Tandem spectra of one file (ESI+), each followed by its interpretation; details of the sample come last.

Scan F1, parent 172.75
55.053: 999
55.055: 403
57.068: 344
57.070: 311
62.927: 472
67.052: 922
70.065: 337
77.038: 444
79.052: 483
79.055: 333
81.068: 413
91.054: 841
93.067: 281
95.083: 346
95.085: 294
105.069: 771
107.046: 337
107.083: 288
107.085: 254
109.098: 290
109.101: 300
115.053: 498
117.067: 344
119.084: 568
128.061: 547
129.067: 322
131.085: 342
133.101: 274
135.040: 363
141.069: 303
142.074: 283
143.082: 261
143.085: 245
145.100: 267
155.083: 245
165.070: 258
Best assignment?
No confident formula. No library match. It comes off at 663 s.

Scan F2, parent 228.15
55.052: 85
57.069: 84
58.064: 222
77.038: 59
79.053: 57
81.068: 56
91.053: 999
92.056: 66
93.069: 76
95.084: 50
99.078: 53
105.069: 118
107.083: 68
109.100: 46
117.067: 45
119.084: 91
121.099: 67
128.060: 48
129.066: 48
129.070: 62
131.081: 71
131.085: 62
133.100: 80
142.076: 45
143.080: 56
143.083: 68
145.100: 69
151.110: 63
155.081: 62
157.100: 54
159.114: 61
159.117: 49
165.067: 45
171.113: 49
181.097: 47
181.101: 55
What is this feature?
Small ions: 129.070 C10H9+, 77.038 C6H5+. No confident formula. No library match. It comes off at 663 s.

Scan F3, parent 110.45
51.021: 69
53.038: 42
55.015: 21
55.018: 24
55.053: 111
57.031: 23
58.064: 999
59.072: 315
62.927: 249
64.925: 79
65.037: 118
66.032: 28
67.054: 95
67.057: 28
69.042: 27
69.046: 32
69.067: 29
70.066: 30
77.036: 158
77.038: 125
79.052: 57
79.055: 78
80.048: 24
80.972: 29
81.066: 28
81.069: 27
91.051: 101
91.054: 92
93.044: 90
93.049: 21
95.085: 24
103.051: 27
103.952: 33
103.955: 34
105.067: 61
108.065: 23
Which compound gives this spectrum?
No confident formula. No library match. It comes off at 663 s.

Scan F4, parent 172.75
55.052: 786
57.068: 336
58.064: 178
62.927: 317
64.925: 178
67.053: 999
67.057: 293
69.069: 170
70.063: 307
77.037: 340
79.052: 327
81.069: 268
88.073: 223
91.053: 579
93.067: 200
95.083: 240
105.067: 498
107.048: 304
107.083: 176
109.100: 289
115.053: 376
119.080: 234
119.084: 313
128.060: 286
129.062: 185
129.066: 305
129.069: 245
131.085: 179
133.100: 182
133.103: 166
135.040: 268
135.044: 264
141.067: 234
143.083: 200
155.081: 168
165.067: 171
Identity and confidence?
No confident formula. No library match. It comes off at 663 s.

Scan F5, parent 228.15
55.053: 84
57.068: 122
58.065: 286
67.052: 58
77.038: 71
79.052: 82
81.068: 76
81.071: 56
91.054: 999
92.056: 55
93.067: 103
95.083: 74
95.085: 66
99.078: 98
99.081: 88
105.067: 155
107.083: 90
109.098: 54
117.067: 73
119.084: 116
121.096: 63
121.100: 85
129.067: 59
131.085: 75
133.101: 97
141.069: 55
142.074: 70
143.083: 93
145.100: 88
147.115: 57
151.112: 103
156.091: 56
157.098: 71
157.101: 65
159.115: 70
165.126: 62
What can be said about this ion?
Small ions: 157.101 C12H13+, 151.112 C10H15O+, 133.101 C10H13+, 95.085 C7H11+, 91.054 C7H7+, 77.038 C6H5+, 58.065 C3H8N+. Often a marker: 91.054 (benzyl or tropylium); isomers are possible. No confident formula. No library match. It comes off at 663 s.

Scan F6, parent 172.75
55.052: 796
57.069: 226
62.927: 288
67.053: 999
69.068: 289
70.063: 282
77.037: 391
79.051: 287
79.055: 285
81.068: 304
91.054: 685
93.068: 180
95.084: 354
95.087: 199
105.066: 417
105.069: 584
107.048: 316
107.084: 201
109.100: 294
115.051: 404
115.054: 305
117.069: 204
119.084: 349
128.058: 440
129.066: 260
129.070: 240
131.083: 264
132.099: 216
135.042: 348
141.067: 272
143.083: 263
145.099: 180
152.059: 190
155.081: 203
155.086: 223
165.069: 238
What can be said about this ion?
No confident formula. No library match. It comes off at 664 s.

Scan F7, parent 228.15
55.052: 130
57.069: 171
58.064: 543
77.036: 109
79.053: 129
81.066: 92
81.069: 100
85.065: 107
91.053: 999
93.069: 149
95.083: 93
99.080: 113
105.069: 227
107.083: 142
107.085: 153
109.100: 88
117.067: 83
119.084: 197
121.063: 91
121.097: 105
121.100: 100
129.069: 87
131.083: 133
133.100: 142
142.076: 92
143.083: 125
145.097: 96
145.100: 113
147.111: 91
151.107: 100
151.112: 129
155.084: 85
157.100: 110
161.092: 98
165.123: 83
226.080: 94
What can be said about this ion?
Small ions: 151.112 C10H15O+, 121.097 C4H13N2O2+, 107.085 C8H11+. No confident formula. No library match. It comes off at 664 s.

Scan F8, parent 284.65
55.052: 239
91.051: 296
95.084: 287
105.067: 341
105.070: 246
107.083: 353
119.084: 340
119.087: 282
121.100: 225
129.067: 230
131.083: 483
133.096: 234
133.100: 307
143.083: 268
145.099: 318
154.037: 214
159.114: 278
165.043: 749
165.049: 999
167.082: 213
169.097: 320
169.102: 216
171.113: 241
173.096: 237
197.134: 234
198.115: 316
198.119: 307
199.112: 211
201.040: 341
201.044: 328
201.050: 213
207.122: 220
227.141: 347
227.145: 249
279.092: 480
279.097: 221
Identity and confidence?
No confident formula. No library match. It comes off at 664 s.

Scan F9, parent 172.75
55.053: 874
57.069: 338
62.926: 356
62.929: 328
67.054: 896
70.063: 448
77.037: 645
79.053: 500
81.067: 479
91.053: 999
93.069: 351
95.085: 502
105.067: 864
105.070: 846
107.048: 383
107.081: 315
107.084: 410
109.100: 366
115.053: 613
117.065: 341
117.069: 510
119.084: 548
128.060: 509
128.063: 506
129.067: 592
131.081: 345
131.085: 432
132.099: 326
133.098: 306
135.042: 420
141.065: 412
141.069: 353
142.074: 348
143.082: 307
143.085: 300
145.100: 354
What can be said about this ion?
No confident formula. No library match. It comes off at 665 s.

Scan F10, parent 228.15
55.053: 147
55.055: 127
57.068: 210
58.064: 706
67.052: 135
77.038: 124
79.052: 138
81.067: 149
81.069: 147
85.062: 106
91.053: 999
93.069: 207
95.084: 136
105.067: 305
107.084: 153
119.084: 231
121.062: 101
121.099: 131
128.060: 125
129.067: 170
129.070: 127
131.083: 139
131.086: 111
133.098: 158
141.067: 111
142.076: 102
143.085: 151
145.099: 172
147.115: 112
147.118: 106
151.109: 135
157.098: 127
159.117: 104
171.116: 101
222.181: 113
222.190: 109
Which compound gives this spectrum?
Small ions: 159.117 C12H15+, 77.038 C6H5+. No confident formula. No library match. It comes off at 665 s.

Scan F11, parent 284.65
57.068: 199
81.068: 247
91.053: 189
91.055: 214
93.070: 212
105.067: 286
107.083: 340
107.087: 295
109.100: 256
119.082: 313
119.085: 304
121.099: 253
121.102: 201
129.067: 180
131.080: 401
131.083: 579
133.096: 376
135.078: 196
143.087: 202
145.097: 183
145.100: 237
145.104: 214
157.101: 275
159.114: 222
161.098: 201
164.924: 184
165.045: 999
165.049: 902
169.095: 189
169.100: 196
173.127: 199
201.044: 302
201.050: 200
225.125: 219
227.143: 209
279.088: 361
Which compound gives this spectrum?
No confident formula. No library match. It comes off at 665 s.

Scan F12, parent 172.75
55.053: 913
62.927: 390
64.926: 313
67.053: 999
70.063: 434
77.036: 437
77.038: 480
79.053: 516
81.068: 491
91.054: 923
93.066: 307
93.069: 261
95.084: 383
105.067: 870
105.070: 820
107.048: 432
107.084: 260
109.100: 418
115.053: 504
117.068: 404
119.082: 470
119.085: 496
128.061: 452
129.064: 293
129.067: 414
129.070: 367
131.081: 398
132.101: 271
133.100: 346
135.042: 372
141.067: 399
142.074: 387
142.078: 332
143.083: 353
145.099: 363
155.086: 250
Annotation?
No confident formula. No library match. It comes off at 665 s.

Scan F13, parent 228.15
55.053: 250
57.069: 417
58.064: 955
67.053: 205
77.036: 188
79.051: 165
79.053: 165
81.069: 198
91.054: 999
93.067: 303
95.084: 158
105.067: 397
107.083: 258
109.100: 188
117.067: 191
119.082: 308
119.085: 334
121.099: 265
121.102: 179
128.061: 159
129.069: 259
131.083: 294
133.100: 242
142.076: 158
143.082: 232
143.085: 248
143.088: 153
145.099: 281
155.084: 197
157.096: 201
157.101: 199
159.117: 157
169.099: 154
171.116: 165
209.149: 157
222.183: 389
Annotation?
Small ions: 159.117 C12H15+, 157.101 C12H13+, 91.054 C7H7+. Often a marker: 91.054 (benzyl or tropylium); isomers are possible. No confident formula. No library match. It comes off at 665 s.

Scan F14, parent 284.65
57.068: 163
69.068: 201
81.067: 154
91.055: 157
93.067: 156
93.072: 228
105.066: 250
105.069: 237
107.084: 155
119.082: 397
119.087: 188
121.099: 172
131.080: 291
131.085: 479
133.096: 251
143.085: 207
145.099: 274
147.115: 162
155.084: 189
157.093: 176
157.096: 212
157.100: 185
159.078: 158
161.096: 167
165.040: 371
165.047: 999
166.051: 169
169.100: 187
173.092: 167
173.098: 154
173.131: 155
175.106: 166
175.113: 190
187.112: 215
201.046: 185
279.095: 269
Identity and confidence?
No confident formula. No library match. It comes off at 666 s.

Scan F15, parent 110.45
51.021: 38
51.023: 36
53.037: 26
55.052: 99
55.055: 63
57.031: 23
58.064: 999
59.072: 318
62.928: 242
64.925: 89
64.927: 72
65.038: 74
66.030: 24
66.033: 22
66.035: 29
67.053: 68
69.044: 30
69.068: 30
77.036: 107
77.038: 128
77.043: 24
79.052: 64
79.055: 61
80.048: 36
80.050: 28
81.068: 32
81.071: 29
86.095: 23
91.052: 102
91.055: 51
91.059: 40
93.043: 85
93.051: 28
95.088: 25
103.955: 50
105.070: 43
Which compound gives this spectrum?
No confident formula. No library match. It comes off at 666 s.

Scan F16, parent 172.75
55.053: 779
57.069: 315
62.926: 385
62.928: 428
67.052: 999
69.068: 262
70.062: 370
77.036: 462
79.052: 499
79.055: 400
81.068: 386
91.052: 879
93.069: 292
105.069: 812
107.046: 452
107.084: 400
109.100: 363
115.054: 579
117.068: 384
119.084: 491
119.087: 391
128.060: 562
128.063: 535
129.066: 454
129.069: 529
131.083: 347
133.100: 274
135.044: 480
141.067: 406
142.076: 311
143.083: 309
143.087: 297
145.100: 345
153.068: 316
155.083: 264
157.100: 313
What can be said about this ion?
No confident formula. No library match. It comes off at 666 s.

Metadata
Species named by the depositors: Water
Study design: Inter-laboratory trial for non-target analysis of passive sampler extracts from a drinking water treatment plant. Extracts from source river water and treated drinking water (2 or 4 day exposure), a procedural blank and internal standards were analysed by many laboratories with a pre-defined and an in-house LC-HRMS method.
Material: river water passive sampler extract
Method: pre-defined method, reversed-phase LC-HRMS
Tags: Network
MassIVE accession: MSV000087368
